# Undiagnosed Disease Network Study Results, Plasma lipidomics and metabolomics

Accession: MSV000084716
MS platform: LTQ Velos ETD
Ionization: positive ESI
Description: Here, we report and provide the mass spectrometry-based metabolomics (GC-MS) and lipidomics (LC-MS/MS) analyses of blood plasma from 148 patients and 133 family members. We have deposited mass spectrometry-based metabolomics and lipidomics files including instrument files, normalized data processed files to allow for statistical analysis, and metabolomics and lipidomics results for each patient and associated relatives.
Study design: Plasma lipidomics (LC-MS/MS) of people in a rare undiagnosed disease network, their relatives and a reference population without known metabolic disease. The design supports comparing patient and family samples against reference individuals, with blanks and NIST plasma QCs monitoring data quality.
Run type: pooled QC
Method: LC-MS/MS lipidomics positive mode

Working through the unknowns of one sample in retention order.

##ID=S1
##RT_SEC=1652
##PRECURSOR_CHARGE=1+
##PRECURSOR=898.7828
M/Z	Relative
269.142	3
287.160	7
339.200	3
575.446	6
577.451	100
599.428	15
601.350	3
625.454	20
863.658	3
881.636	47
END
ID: Ion formula probably C57H104NO6+.

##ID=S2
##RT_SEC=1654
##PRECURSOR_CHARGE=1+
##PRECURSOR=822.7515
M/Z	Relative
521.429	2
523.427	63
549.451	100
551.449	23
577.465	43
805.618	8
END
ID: Ion formula C51H100NO6+; adduct and structure open. A better scan would help confirm this. Some main peaks are unassigned, so the spectrum may be mixed.

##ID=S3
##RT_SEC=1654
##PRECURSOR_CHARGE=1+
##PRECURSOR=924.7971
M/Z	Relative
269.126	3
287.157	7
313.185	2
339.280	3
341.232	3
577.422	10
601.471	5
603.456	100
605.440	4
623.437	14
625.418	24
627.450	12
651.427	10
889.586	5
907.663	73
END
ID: Ion formula probably C59H106NO6+. A better scan would help confirm this. Some main peaks are unassigned, so the spectrum may be mixed.

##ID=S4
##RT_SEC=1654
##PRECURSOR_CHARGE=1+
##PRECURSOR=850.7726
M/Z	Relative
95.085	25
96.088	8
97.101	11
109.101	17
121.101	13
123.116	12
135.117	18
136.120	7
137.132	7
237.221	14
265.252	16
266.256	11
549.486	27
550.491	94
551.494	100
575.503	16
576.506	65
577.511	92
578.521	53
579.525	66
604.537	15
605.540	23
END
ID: Ion formula probably C53H102NO6+. The selected precursor is its M+2 isotope peak.

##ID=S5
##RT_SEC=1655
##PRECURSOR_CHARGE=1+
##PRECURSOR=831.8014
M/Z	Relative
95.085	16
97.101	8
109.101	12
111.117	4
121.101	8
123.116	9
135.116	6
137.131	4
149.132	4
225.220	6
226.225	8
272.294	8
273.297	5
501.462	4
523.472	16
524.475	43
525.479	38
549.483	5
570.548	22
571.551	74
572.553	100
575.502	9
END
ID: Fragments with one fitting formula: 123.116 C9H15+, 121.101 C9H13+, 109.101 C8H13+, 97.101 C7H13+, 95.085 C7H11+.

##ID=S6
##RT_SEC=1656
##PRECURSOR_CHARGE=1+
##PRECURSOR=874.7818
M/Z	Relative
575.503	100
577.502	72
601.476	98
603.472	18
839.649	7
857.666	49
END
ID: Ion formula probably C55H104NO6+.

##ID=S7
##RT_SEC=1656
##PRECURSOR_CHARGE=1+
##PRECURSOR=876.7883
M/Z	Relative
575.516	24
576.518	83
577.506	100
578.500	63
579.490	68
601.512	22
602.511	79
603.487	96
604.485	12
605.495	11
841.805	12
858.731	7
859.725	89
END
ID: Ion formula probably C55H104NO6+. The selected precursor is its M+2 isotope peak.

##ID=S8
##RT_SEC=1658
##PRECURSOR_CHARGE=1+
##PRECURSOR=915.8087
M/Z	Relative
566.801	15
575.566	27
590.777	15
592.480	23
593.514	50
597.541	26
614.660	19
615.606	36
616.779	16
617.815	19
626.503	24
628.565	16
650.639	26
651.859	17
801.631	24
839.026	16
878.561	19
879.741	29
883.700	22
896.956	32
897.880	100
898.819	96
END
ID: Ion formula probably C57H107N2O6+. This ion alone may not settle the call.

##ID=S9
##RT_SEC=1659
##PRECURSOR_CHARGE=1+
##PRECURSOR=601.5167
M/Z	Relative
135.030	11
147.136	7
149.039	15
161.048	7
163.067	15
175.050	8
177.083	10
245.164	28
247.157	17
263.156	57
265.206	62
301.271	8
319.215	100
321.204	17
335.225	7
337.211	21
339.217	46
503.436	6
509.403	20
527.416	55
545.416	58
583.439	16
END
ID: Ion formula probably C39H69O4+. A better scan would help confirm this. Some main peaks are unassigned, so the spectrum may be mixed.

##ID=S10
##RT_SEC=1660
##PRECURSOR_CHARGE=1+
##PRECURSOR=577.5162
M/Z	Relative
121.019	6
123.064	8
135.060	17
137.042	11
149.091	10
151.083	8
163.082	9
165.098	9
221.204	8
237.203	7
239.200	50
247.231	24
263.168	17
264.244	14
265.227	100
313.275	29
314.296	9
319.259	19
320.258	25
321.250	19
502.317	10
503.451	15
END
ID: Ion formula probably C37H69O4+. A better scan would help confirm this.

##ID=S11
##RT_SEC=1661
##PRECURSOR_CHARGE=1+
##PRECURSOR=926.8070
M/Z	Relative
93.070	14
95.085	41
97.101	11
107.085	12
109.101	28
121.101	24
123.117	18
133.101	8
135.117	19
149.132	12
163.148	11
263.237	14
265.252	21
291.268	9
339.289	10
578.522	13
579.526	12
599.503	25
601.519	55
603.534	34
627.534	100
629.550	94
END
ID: Ion formula probably C59H106NO6+.

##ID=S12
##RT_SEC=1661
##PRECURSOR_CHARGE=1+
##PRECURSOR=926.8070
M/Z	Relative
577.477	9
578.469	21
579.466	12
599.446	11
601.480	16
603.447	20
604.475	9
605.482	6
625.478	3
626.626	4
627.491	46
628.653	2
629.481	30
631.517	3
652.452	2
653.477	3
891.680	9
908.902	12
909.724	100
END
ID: Ion formula probably C59H106NO6+. The selected precursor is its M+2 isotope peak.

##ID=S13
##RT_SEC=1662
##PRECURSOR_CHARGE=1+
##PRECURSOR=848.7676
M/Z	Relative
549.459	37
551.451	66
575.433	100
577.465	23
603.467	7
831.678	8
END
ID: Ion formula C53H102NO6+; adduct and structure open. A better scan would help confirm this. Some main peaks are unassigned, so the spectrum may be mixed.

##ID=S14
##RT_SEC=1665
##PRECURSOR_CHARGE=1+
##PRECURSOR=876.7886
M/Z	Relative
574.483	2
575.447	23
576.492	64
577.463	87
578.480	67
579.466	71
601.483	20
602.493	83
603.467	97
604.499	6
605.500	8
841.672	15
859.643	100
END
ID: Ion formula probably C55H104NO6+. The selected precursor is its M+2 isotope peak.

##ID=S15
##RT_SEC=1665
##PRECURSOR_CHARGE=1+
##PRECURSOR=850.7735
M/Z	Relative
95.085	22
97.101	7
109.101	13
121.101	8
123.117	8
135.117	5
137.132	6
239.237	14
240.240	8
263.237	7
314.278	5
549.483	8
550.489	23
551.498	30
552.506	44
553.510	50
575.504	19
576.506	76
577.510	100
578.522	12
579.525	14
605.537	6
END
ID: Ion formula C53H102NO6+; adduct and structure open. The selected precursor is its M+2 isotope peak.

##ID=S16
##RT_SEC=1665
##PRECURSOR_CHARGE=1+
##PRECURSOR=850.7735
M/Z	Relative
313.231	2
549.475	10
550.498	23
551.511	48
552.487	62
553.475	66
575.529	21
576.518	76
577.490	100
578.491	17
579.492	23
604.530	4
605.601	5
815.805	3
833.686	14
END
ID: Ion formula probably C53H102NO6+. The selected precursor is its M+2 isotope peak.

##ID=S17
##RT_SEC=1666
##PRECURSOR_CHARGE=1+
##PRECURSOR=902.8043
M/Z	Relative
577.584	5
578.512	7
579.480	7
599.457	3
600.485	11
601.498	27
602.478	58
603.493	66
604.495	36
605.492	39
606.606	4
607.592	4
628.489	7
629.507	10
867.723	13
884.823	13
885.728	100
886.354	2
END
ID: Ion formula probably C57H106NO6+. The selected precursor is its M+2 isotope peak.

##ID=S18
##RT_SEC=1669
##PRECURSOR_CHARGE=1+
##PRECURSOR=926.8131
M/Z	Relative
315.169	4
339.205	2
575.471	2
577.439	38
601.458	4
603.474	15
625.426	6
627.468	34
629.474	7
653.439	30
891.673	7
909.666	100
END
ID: Ion formula probably C59H108NO6+. A better scan would help confirm this. Some main peaks are unassigned, so the spectrum may be mixed.

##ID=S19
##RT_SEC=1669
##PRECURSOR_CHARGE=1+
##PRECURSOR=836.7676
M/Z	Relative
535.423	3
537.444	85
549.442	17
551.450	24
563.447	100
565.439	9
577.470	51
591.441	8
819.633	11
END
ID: Ion formula probably C52H102NO6+. A better scan would help confirm this. Some main peaks are unassigned, so the spectrum may be mixed.

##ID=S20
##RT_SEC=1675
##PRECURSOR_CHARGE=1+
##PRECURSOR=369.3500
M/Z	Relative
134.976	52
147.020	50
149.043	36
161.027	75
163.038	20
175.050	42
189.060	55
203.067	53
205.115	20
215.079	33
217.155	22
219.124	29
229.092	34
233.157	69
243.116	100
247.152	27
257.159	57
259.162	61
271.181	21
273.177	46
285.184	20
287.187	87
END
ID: Ion formula C27H45+; adduct and structure open. A better scan would help confirm this. Some main peaks are unassigned, so the spectrum may be mixed.

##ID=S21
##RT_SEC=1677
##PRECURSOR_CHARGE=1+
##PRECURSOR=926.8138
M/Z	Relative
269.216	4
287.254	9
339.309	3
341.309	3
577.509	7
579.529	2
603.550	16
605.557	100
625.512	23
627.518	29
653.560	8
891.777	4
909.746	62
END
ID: Ion formula C59H108NO6+; adduct and structure open.

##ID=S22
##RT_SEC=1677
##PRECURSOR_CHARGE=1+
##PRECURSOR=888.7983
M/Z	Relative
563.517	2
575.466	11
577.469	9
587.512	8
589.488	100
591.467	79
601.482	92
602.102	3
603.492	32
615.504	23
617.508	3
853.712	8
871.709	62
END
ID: Ion formula probably C56H106NO6+. A better scan would help confirm this.
